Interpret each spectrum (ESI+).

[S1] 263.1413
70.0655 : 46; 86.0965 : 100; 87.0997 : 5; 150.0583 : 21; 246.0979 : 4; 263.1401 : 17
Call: Likely formula C11H22N2O3S ([M+H]+, ion C11H23N2O3S+). Likely class: Carboxylic acids and derivatives. Confidence 0.93. Observed at 1.4 min.
Candidates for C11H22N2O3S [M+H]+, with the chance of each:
Leu-met, CSCCC(NC(=O)C(N)CC(C)C)C(=O)O (0.17)
H-Ile-Met-OH, CCC(C)C(N)C(=O)NC(CCSC)C(=O)O (0.07)
not listed (0.76)
Annotated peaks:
70.0655: C4H8N+
86.0965: C5H12N+
150.0583: C5H12NO2S+
263.1401: C11H23N2O3S+ (precursor)

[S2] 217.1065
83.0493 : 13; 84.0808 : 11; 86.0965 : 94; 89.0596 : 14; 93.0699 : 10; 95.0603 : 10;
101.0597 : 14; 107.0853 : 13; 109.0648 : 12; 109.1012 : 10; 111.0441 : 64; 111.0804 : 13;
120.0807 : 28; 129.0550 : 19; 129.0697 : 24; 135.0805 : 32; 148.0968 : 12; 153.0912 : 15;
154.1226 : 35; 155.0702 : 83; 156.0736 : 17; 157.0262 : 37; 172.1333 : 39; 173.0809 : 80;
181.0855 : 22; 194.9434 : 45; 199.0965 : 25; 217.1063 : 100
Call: Neutral losses: H2O to 199.0965, 2 H2O to 181.0855, CH2O2 + H2O to 153.0912. Small ions: 148.0968 C6H14NO3+, 120.0807 C8H10N+, 109.1012 C8H13+, 107.0853 C8H11+, 95.0603 C5H7N2+, 93.0699 C7H9+, 89.0596 C4H9O2+, 86.0965 C5H12N+, 84.0808 C5H10N+. Often a marker: 120.0807 (phenylalanine immonium), 86.0965 (leucine or isoleucine immonium); isomers are possible. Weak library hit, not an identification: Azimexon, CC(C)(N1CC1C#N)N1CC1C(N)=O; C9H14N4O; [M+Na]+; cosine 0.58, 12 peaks. Observed at 1.4 min.

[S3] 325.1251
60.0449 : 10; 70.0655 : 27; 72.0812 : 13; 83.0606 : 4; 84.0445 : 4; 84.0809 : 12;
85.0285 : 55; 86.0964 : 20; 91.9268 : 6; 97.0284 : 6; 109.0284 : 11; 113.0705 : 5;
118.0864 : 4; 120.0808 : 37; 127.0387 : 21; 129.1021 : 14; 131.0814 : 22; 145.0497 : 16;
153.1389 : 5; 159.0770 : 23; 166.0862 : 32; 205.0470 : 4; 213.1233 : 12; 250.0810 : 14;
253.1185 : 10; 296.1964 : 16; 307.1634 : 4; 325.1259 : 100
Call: Small ions: 120.0808 C8H10N+, 118.0864 C5H12NO2+, 86.0964 C5H12N+, 85.0285 C4H5O2+, 84.0809 C5H10N+, 84.0445 C4H6NO+, 83.0606 C4H7N2+, 72.0812 C4H10N+, 70.0655 C4H8N+, 60.0449 C2H6NO+. Often a marker: 120.0808 (phenylalanine immonium), 86.0964 (leucine or isoleucine immonium), 84.0809 (lysine or pipecolate immonium); isomers are possible. Ranked ion formulas (unconfirmed): C12H17N6O5+ 0.14. Observed at 1.5 min.

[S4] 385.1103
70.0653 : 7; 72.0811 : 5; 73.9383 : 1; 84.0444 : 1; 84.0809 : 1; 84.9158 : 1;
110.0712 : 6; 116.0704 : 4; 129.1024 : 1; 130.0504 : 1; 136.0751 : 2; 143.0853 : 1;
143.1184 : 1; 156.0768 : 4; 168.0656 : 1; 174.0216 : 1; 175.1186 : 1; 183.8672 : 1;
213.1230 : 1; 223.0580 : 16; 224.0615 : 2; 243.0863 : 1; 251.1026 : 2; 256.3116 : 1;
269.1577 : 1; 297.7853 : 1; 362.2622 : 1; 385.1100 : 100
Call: Neutral losses: C6H10O5 to 223.0580. Small ions: 130.0504 C5H8NO3+, 116.0704 C5H10NO2+, 84.0809 C5H10N+, 84.0444 C4H6NO+, 72.0811 C4H10N+, 70.0653 C4H8N+. Often a marker: 70.0653 (proline immonium); isomers are possible. Observed at 1.5 min.

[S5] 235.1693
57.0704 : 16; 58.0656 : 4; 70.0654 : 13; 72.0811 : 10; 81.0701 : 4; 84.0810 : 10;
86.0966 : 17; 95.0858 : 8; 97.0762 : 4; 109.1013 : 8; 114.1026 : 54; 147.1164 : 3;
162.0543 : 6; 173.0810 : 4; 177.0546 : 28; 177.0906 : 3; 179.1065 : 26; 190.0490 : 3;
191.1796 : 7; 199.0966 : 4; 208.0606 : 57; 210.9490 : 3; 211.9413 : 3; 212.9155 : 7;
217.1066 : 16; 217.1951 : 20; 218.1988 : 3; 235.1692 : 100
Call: Neutral losses: CO2 to 191.1796, C4H8 to 179.1065. Small ions: 109.1013 C8H13+, 95.0858 C7H11+, 86.0966 C5H12N+, 84.0810 C5H10N+, 81.0701 C6H9+, 72.0811 C4H10N+, 70.0654 C4H8N+, 58.0656 C3H8N+, 57.0704 C4H9+. Often a marker: 86.0966 (leucine or isoleucine immonium), 84.0810 (lysine or pipecolate immonium), 70.0654 (proline immonium); isomers are possible. Observed at 1.5 min.

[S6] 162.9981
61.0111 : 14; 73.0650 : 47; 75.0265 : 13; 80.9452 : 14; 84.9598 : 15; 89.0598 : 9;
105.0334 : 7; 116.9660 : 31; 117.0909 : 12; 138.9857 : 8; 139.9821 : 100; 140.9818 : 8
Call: Likely inorganic or metal-containing ion. This scan alone may not settle the call. Confidence 0.78. Observed at 1.5 min.

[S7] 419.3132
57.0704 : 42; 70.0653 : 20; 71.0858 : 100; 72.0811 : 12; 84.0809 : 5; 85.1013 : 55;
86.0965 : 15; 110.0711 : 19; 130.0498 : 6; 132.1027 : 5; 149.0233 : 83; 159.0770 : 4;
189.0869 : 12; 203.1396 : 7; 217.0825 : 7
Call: Small ions: 132.1027 C6H14NO2+, 130.0498 C5H8NO3+, 86.0965 C5H12N+, 85.1013 C6H13+, 72.0811 C4H10N+, 71.0858 C5H11+, 70.0653 C4H8N+, 57.0704 C4H9+. Often a marker: 86.0965 (leucine or isoleucine immonium), 70.0653 (proline immonium); isomers are possible. Observed at 1.5 min.

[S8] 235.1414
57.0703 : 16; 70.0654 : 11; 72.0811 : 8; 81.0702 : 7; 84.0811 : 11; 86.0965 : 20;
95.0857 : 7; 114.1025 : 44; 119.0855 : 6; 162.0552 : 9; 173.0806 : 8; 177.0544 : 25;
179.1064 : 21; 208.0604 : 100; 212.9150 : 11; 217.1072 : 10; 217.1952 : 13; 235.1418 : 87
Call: Small ions: 95.0857 C7H11+, 86.0965 C5H12N+, 84.0811 C5H10N+, 81.0702 C6H9+, 72.0811 C4H10N+, 70.0654 C4H8N+, 57.0703 C4H9+. Often a marker: 86.0965 (leucine or isoleucine immonium); isomers are possible. Observed at 1.5 min.

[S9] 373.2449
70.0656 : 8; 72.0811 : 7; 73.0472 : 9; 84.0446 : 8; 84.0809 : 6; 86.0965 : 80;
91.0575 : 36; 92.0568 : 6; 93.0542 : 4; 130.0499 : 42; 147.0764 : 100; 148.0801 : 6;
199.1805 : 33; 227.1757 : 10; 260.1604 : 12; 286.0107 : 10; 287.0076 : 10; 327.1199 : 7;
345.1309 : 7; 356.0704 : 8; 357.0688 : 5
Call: Tentatively Ile-Ile-Gln, CCC(C)C(N)C(=O)NC(C(=O)NC(CCC(N)=O)C(=O)O)C(C)CC or a related isomer (C17H32N4O5, [M+H]+). Likely class: Polypeptides. Confidence 0.52. Observed at 1.5 min.
Candidates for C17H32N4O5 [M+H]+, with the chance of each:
Leu-Leu-Gln, CC(C)CC(N)C(=O)NC(CC(C)C)C(=O)NC(CCC(N)=O)C(=O)O (0.12)
Ile-Ile-Gln, CCC(C)C(N)C(=O)NC(C(=O)NC(CCC(N)=O)C(=O)O)C(C)CC (0.09)
Leu-Ile-Gln, CCC(C)C(NC(=O)C(N)CC(C)C)C(=O)NC(CCC(N)=O)C(=O)O (0.08)
Ile-Leu-Gln, CCC(C)C(N)C(=O)NC(CC(C)C)C(=O)NC(CCC(N)=O)C(=O)O (0.07)
not listed (0.64)
Annotated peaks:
70.0656: C4H8N+
72.0811: C4H10N+
84.0446: C4H6NO+
84.0809: C5H10N+
86.0965: C5H12N+
93.0542: C3H9O3+
130.0499: C5H8NO3+
147.0764: C5H11N2O3+
199.1805: C11H23N2O+
227.1757: C12H23N2O2+
260.1604: C11H22N3O4+

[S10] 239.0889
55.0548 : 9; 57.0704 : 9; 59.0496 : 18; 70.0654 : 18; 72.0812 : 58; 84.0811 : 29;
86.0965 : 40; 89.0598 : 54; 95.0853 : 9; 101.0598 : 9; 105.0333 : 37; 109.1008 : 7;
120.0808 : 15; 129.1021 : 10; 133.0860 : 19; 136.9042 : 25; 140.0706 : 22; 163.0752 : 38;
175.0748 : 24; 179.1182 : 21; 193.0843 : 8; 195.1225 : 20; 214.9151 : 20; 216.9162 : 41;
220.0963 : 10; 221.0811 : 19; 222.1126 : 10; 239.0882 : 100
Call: Neutral losses: CH2O2 to 193.0843. Small ions: 120.0808 C8H10N+, 95.0853 C7H11+, 89.0598 C4H9O2+, 86.0965 C5H12N+, 84.0811 C5H10N+, 72.0812 C4H10N+, 70.0654 C4H8N+, 59.0496 C3H7O+, 57.0704 C4H9+, 55.0548 C4H7+. Often a marker: 120.0808 (phenylalanine immonium), 89.0598 (polyethylene glycol unit), 86.0965 (leucine or isoleucine immonium); isomers are possible. Observed at 1.5 min.

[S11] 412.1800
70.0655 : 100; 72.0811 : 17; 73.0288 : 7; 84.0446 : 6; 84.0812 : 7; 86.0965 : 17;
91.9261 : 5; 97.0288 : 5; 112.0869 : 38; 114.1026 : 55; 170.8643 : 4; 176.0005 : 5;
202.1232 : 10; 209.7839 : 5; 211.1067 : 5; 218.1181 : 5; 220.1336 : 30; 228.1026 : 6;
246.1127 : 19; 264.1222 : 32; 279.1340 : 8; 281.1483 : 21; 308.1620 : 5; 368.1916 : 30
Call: Neutral losses: CO2 to 368.1916. Small ions: 86.0965 C5H12N+, 84.0812 C5H10N+, 84.0446 C4H6NO+, 73.0288 C3H5O2+, 72.0811 C4H10N+, 70.0655 C4H8N+. Often a marker: 86.0965 (leucine or isoleucine immonium), 70.0655 (proline immonium); isomers are possible. Ranked ion formulas (unconfirmed): C16H30NO11+ 0.43. Observed at 1.5 min.

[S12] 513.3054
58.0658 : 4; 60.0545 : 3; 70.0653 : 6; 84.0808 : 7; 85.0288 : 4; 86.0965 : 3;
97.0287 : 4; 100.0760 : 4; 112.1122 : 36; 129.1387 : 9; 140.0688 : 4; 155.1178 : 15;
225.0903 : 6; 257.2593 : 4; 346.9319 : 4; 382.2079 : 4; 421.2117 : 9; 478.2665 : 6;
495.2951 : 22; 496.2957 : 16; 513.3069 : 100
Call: Likely formula C23H40N6O7 ([M+H]+, ion C23H41N6O7+). This scan alone may not settle the call. Confidence 0.83. Observed at 1.5 min.
Annotated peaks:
58.0658: C3H8N+
70.0653: C4H8N+
84.0808: C5H10N+
85.0288: C4H5O2+
86.0965: C5H12N+
97.0287: C5H5O2+
100.0760: C5H10NO+
112.1122: C7H14N+
129.1387: C7H17N2+
155.1178: C8H15N2O+
257.2593: C15H33N2O+
382.2079: C17H28N5O5+
421.2117: C20H29N4O6+ (loss of C3H12N2O)
478.2665: C23H36N5O6+ (loss of H2O + NH3)
495.2951: C23H39N6O6+ (loss of H2O)
513.3069: C23H41N6O7+ (precursor)

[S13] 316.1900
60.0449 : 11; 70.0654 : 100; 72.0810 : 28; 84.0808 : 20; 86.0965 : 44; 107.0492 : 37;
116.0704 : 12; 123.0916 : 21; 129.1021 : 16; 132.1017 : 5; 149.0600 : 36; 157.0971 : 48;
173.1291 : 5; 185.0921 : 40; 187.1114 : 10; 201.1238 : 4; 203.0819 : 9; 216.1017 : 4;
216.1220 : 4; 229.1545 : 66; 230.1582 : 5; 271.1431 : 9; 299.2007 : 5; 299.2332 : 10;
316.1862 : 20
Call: Tentatively Ser-Pro-Ile, CCC(C)C(NC(=O)C1CCCN1C(=O)C(N)CO)C(=O)O or a related isomer (C14H25N3O5, [M+H]+). Confidence 0.52. Observed at 1.5 min.
Candidates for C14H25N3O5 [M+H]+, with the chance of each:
Ser-Pro-Ile, CCC(C)C(NC(=O)C1CCCN1C(=O)C(N)CO)C(=O)O (0.52)
Ser-Pro-Leu, CC(C)CC(NC(=O)C1CCCN1C(=O)C(N)CO)C(=O)O (0.10)
not listed (0.38)
Annotated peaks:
60.0449: C2H6NO+
70.0654: C4H8N+
72.0810: C4H10N+
84.0808: C5H10N+
86.0965: C5H12N+
107.0492: C7H7O+
116.0704: C5H10NO2+
123.0916: C7H11N2+
129.1021: C6H13N2O+
132.1017: C6H14NO2+
149.0600: C9H9O2+
157.0971: C7H13N2O2+
173.1291: C8H17N2O2+
185.0921: C8H13N2O3+
187.1114: C13H15O+
201.1238: C9H17N2O3+
203.0819: C11H11N2O2+
216.1017: C13H14NO2+
216.1220: C10H18NO4+
229.1545: C11H21N2O3+ (loss of C3H5NO2)
316.1862: C14H26N3O5+ (precursor)

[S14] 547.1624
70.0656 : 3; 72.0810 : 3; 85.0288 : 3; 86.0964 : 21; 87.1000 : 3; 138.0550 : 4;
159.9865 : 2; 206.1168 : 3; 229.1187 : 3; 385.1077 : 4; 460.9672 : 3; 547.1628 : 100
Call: Ion formula probably C24H31N6O3S3+. Another ion of the same compound would help confirm this. Confidence 0.55. Observed at 1.5 min.
Annotated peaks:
70.0656: C4H8N+
72.0810: C4H10N+
85.0288: C4H5O2+
86.0964: C5H12N+
138.0550: C7H8NO2+
206.1168: C12H16NO2+
229.1187: C11H13N6+
547.1628: C24H31N6O3S3+ (precursor)

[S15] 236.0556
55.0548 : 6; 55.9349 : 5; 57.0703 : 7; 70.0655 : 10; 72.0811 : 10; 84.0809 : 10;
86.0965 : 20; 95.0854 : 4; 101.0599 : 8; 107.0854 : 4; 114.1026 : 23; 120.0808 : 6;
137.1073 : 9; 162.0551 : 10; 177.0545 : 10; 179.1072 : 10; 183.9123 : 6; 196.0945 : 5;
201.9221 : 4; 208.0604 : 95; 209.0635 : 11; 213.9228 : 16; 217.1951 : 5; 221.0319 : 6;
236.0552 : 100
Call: Likely formula C11H9NO5 ([M+H]+, ion C11H10NO5+). Confidence 0.86. Observed at 1.5 min.
Annotated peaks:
120.0808: C8H10N+
162.0551: C9H8NO2+ (loss of C2H2O3)
177.0545: C10H9O3+ (loss of CHNO2)
208.0604: C10H10NO4+ (loss of CO)
236.0552: C11H10NO5+ (precursor)

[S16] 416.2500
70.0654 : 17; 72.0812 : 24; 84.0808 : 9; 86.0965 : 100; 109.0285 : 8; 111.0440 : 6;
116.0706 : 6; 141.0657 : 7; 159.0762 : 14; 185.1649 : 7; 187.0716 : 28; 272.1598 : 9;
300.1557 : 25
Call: Ion formula probably C18H34N5O6+. Confidence 0.66. Observed at 1.5 min.
Annotated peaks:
70.0654: C4H8N+
72.0812: C4H10N+
84.0808: C5H10N+
86.0965: C5H12N+
109.0285: C6H5O2+
111.0440: C6H7O2+
116.0706: C5H10NO2+
141.0657: C6H9N2O2+
159.0762: C6H11N2O3+
185.1649: C10H21N2O+
187.0716: C7H11N2O4+
272.1598: C12H22N3O4+
300.1557: C13H22N3O5+

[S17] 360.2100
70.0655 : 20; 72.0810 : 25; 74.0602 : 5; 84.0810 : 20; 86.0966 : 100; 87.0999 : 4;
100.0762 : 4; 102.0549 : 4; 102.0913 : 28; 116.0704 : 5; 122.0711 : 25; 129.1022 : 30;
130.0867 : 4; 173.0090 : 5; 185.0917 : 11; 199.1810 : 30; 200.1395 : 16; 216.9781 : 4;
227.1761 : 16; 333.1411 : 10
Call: Likely formula C16H29N3O6 ([M+H]+, ion C16H30N3O6+). This scan alone may not settle the call. Confidence 0.86. Observed at 1.5 min.
Annotated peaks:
70.0655: C4H8N+
72.0810: C4H10N+
74.0602: C3H8NO+
84.0810: C5H10N+
86.0966: C5H12N+
100.0762: C5H10NO+
102.0549: C4H8NO2+
102.0913: C5H12NO+
116.0704: C5H10NO2+
122.0711: C6H8N3+
129.1022: C6H13N2O+
130.0867: C6H12NO2+
173.0090: C6H5O6+
185.0917: C8H13N2O3+
199.1810: C11H23N2O+
200.1395: C9H18N3O2+
227.1761: C12H23N2O2+

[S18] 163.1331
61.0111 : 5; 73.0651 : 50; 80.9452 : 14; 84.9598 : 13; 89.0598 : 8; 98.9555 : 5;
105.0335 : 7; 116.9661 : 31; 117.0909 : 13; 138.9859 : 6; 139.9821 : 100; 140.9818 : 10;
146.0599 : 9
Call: Ion formula C8H19O3+; adduct and structure open. Some main peaks are unassigned, so the spectrum may be mixed. Observed at 1.5 min.

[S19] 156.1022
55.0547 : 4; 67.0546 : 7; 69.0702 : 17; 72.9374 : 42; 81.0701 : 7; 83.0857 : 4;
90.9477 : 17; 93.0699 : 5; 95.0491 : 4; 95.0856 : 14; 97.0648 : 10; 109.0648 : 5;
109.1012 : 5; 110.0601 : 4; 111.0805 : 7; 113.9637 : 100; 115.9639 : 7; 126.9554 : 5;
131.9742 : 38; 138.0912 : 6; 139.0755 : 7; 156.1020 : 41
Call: Ion formula C8H14NO2+; adduct and structure open. Some main peaks are unassigned, so the spectrum may be mixed. Observed at 1.6 min.

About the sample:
Sample origin: Rattus norvegicus
Instrument: Q Exactive
Material: feces
Title: ONR RatStudy
